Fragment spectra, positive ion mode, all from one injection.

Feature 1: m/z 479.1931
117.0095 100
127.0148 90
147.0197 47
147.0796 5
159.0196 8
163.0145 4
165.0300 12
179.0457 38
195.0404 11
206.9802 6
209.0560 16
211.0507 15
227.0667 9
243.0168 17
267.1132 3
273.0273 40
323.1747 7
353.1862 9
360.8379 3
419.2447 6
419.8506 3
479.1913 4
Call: Ion C21H37O8P2+, likely [M+H]+ of C21H36O8P2; structure open. Observed at 12.6 min.
Chance of each structure for C21H36O8P2 [M+H]+: COP(=O)(OC)OCC1(CO)COP(Oc2ccc(C(C)(C)C)cc2C(C)(C)C)OC1 (in silico), p=13%; none of these, p=87%
Fragment ions: 127.0148 C2H8O4P+; 147.0197 C5H8O3P+; 147.0796 C10H11O+; 159.0196 C6H8O3P+; 163.0145 C5H8O4P+; 165.0300 C5H10O4P+; 179.0457 C6H12O4P+; 195.0404 C6H12O5P+; 206.9802 C2H9O7P2+; 209.0560 C7H14O5P+; 211.0507 C10H12O3P+; 243.0168 C6H13O6P2+; 273.0273 C7H15O7P2+; 323.1747 C18H28O3P+; 353.1862 C19H30O4P+; 479.1913 precursor

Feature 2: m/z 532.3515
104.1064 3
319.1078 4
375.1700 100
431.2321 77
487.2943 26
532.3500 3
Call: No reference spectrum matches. Ranked ion formulas (unconfirmed): C31H51NO4P+ 0.42. Precursor loses C2H7N to 487.2943. Observed at 12.7 min.

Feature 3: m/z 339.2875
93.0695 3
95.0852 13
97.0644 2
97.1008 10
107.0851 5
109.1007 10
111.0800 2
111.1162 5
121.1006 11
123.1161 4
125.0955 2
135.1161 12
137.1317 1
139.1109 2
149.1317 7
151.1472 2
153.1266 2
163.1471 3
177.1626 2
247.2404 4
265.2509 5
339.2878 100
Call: Ion C21H39O3+, likely [M+H-H2O]+ of C21H40O4; structure open. Observed at 12.8 min.
Fragment ions: 93.0695 C7H9+; 95.0852 C7H11+; 97.0644 C6H9O+; 97.1008 C7H13+; 107.0851 C8H11+; 109.1007 C8H13+; 111.0800 C7H11O+; 111.1162 C8H15+; 121.1006 C9H13+; 123.1161 C9H15+; 125.0955 C8H13O+; 135.1161 C10H15+; 137.1317 C10H17+; 139.1109 C9H15O+; 149.1317 C11H17+; 151.1472 C11H19+; 153.1266 C10H17O+; 163.1471 C12H19+; 177.1626 C13H21+; 247.2404 C18H31+; 265.2509 C18H33O+; 339.2878 precursor

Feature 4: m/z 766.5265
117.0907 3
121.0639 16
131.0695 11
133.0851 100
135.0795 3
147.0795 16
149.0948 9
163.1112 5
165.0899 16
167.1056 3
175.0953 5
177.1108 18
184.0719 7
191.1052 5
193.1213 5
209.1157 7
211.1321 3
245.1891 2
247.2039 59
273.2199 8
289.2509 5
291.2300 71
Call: Tentatively CCCCCCCCCc1ccc(OCCOCCOCCOCCOCCOCCOCCOCCOCCOCCOCCOCCO)cc1 or a related isomer (C39H72O13, [M+NH4]+). Class: Phenol ethers. Observed at 12.9 min.
Chance of each structure for C39H72O13 [M+NH4]+: CCCCCCCCCc1ccc(OCCOCCOCCOCCOCCOCCOCCOCCOCCOCCOCCOCCO)cc1, p=23%; CCC(C)CCC(CC)c1ccc(OCCOCCOCCOCCOCCOCCOCCOCCOCCOCCOCCOCCO)cc1, p=4%; CCCCCCC(C)(C)c1ccc(OCCOCCOCCOCCOCCOCCOCCOCCOCCOCCOCCOCCO)cc1, p=3%; none of these, p=70%
Fragment ions: 121.0639 C8H9O+; 131.0695 C6H11O3+; 133.0851 C6H13O3+; 147.0795 C10H11O+; 149.0948 C10H13O+; 163.1112 C11H15O+; 165.0899 C10H13O2+; 175.0953 C8H15O4+; 177.1108 C8H17O4+; 191.1052 C12H15O2+; 193.1213 C12H17O2+; 209.1157 C12H17O3+; 247.2039 C17H27O+; 273.2199 C19H29O+; 289.2509 C20H33O+; 291.2300 C19H31O2+

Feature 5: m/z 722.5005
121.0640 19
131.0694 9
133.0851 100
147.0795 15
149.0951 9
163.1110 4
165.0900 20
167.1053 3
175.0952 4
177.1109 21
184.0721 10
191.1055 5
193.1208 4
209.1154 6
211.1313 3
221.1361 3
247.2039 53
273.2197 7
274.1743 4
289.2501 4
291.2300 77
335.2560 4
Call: Tentatively CCCCCCCCCc1ccc(OCCOCCOCCOCCOCCOCCOCCOCCOCCOCCOCCO)cc1 or a related isomer (C37H68O12, [M+NH4]+). Observed at 13.0 min.
Chance of each structure for C37H68O12 [M+NH4]+: CCCCCCCCCc1ccc(OCCOCCOCCOCCOCCOCCOCCOCCOCCOCCOCCO)cc1, p=22%; CCCCCCC(C)(C)c1ccc(OCCOCCOCCOCCOCCOCCOCCOCCOCCOCCOCCO)cc1, p=5%; CCC(C)CCC(CC)c1ccc(OCCOCCOCCOCCOCCOCCOCCOCCOCCOCCOCCO)cc1, p=5%; CCCCCC(C)(CC)c1ccc(OCCOCCOCCOCCOCCOCCOCCOCCOCCOCCOCCO)cc1, p=4%; none of these, p=64%
Fragment ions: 121.0640 C8H9O+; 131.0694 C6H11O3+; 133.0851 C6H13O3+; 147.0795 C10H11O+; 149.0951 C10H13O+; 165.0900 C10H13O2+; 177.1109 C8H17O4+; 191.1055 C12H15O2+; 193.1208 C12H17O2+; 209.1154 C12H17O3+; 247.2039 C17H27O+; 273.2197 C19H29O+; 289.2501 C20H33O+; 291.2300 C19H31O2+

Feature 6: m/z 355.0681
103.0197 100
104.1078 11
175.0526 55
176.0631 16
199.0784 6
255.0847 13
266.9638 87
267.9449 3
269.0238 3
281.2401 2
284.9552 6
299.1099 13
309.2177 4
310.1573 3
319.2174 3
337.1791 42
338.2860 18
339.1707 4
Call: Likely siloxane background ion. This scan alone may not settle the call. Observed at 13.0 min.

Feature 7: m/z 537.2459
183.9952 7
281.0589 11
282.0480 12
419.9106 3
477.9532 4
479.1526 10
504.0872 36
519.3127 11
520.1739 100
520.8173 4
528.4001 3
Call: Likely siloxane background ion. This scan alone may not settle the call. Observed at 13.1 min.

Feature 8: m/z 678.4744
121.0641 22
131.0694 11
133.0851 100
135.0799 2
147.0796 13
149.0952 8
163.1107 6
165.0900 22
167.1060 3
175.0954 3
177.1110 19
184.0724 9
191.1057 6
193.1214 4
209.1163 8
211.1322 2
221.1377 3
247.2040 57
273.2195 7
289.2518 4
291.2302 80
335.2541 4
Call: Tentatively CCCCCCCCCc1ccc(OCCOCCOCCOCCOCCOCCOCCOCCOCCOCCO)cc1 or a related isomer (C35H64O11, [M+NH4]+). Class: Phenol ethers. Observed at 13.1 min.
Chance of each structure for C35H64O11 [M+NH4]+: CCCCCCCCCc1ccc(OCCOCCOCCOCCOCCOCCOCCOCCOCCOCCO)cc1, p=18%; CC(C)CC(C)CC(C)c1ccc(OCCOCCOCCOCCOCCOCCOCCOCCOCCOCCO)cc1, p=6%; CCC(C)CCC(CC)c1ccc(OCCOCCOCCOCCOCCOCCOCCOCCOCCOCCO)cc1, p=6%; CCCCCCC(C)(C)c1ccc(OCCOCCOCCOCCOCCOCCOCCOCCOCCOCCO)cc1, p=4%; CC(C)CCCCCCc1ccc(OCCOCCOCCOCCOCCOCCOCCOCCOCCOCCO)cc1, p=3%; none of these, p=63%
Fragment ions: 121.0641 C8H9O+; 131.0694 C6H11O3+; 133.0851 C6H13O3+; 147.0796 C10H11O+; 149.0952 C10H13O+; 163.1107 C11H15O+; 165.0900 C10H13O2+; 177.1110 C8H17O4+; 191.1057 C12H15O2+; 209.1163 C12H17O3+; 247.2040 C17H27O+; 273.2195 C19H29O+; 291.2302 C19H31O2+

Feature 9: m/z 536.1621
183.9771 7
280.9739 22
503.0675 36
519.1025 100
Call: Likely siloxane background ion. This scan alone may not settle the call. Observed at 13.2 min.

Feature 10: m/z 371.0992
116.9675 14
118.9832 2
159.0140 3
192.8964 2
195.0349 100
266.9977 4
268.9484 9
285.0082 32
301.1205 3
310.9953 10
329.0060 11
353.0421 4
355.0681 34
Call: Likely siloxane background ion. This scan alone may not settle the call. Observed at 13.5 min.

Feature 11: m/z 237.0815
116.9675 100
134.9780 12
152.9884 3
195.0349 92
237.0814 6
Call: Probably not a sample metabolite as such: calcium adduct ion, CaC8H21O3S+. Observed at 13.5 min.

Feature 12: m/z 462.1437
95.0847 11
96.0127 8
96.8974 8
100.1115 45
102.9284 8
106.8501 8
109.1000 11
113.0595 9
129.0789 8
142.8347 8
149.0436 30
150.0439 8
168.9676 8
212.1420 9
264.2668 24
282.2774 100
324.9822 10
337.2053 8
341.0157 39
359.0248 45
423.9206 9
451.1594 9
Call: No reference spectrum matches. Formula: undetermined. Low-mass fragments fit 113.0595 C6H9O2+, 109.1000 C8H13+, 100.1115 C6H14N+, 95.0847 C7H11+. Observed at 13.6 min.

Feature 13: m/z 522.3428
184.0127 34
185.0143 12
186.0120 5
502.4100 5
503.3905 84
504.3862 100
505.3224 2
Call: Composition C26H51NO7P+; not identified further. The selected precursor is its M+2 isotope peak. Observed at 13.6 min.

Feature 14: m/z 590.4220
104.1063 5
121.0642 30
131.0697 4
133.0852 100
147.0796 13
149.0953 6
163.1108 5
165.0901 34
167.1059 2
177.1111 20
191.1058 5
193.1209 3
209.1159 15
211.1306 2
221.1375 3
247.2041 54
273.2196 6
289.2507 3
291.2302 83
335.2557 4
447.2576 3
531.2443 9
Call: Tentatively CCCCCCCCCc1ccc(OCCOCCOCCOCCOCCOCCOCCOCCO)cc1 or a related isomer (C31H56O9, [M+NH4]+). Observed at 13.6 min.
Chance of each structure for C31H56O9 [M+NH4]+: CCCCCCCCCc1ccc(OCCOCCOCCOCCOCCOCCOCCOCCO)cc1, p=26%; CCCCCCC(C)(C)c1ccc(OCCOCCOCCOCCOCCOCCOCCOCCO)cc1, p=8%; CCCCC(CCCC)c1ccc(OCCOCCOCCOCCOCCOCCOCCOCCO)cc1, p=4%; CCC(C)CCC(CC)c1ccc(OCCOCCOCCOCCOCCOCCOCCOCCO)cc1, p=4%; none of these, p=58%
Fragment ions: 121.0642 C8H9O+; 147.0796 C10H11O+; 149.0953 C10H13O+; 163.1108 C11H15O+; 165.0901 C10H13O2+; 191.1058 C12H15O2+; 209.1159 C12H17O3+; 247.2041 C17H27O+; 273.2196 C19H29O+; 291.2302 C19H31O2+

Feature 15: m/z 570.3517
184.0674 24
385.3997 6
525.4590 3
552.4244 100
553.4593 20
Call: Composition C30H53NO7P+; not identified further. This scan alone may not settle the call. Much of the strong signal is not assigned to this ion. Observed at 14.1 min.

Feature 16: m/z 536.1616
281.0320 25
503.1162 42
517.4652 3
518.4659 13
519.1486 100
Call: Likely siloxane background ion. This scan alone may not settle the call. Observed at 14.2 min.

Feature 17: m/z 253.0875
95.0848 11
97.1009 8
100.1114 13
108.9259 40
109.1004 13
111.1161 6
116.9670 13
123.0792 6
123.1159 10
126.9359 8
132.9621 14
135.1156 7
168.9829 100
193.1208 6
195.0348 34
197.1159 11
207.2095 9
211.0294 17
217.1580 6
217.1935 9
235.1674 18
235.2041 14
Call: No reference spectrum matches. Formula: undetermined. Low-mass fragments fit 135.1156 C10H15+, 123.1159 C9H15+, 111.1161 C8H15+, 109.1004 C8H13+, 97.1009 C7H13+, 95.0848 C7H11+. Observed at 14.3 min.

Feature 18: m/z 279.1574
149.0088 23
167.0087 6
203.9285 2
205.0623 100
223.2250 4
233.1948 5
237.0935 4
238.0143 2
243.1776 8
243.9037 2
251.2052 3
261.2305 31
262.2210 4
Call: Composition C16H23O4+; not identified further. This scan alone may not settle the call. Much of the strong signal is not assigned to this ion. Observed at 14.4 min.

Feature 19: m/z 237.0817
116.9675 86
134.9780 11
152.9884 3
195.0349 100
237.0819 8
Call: Probably not a sample metabolite as such: calcium adduct ion, CaC8H21O3S+. Observed at 14.6 min.

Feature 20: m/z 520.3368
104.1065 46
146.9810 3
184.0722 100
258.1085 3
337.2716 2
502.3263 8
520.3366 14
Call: Ion C26H51NO7P+, likely [M+H]+ of C26H50NO7P; structure open. Class: Glycerophospholipids. Observed at 14.7 min.
Fragment ions: 104.1065 C5H14NO+; 184.0722 C5H15NO4P+; 502.3263 C26H49NO6P+; 520.3366 precursor

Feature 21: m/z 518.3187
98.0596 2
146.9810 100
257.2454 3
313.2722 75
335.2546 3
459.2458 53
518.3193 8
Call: Ion C24H50NNaO7P+, likely [M+Na]+ of C24H50NO7P; structure open. Class: Glycerophospholipids. Observed at 14.8 min.
Fragment ions: 146.9810 C2H5NaO4P+; 313.2722 C19H37O3+; 459.2458 C21H41NaO7P+; 518.3193 precursor

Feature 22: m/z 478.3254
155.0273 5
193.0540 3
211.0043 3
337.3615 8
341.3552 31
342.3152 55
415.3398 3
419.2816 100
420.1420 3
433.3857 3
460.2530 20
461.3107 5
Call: Composition C24H49NO6P+; not identified further. This scan alone may not settle the call. Observed at 15.2 min.

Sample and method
Source: Mus musculus
MS platform: LTQ Orbitrap Velos Pro
Run details: material: lung; method: lipidomics LC-MS/MS positive mode, LTQ Orbitrap Velos Pro; time: 7 days
Dataset: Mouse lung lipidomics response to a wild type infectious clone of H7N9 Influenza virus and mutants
Tags: omics, lipidomics, H7N9
MassIVE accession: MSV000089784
